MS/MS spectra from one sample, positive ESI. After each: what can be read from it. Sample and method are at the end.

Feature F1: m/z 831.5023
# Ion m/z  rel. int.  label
109.1024  2
121.1012  2
133.1026  2
147.1183  5
159.1141  2
173.1320  2
175.1475  2
184.0741  6
185.1306  1
217.1973  4
231.2100  3
239.2411  2
241.1948  14  C18H25+
242.1973  2
243.2117  1
259.2053  12  C18H27O+
297.2214  1
313.2737  36  C19H37O3+
314.2776  11
315.2321  18  C21H31O2+
316.2353  4
333.2433  4  C21H33O3+
571.4717  100  C37H63O4+
572.4762  35
573.4819  9
645.5899  5
646.5765  2
747.0181  2
ID: A weak lead: PI 34:4, C43H75O13P, [M+H]+. RT 555 s.

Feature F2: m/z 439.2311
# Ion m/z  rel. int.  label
123.0428  10  C5H8NaO2+
139.0407  5
153.0237  6
203.0526  3  C6H12NaO6+
277.1775  3  C15H26NaO3+
369.1881  9  C17H30NaO7+
439.2304  100  precursor
ID: Ion C21H36NaO8+, likely [M+Na]+ of C21H36O8; structure open. A better scan would help confirm this. RT 262 s.

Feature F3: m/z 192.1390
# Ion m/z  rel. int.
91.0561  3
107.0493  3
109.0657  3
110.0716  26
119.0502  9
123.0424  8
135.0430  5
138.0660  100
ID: Ion formula probably C12H18NO+. Some main peaks are unassigned, so the spectrum may be mixed. RT 316 s.

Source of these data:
Source given for the study: food metagenome
Instrument: maXis
Setting: solid material, frozen
Food category: food_source_plant
Extract: ethanol-water (19:1)
Material: Tea_leaf_unsweetened
Method: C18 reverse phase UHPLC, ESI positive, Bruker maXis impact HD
Title: GFOP - Food - Beverage - Data set 1
Keywords: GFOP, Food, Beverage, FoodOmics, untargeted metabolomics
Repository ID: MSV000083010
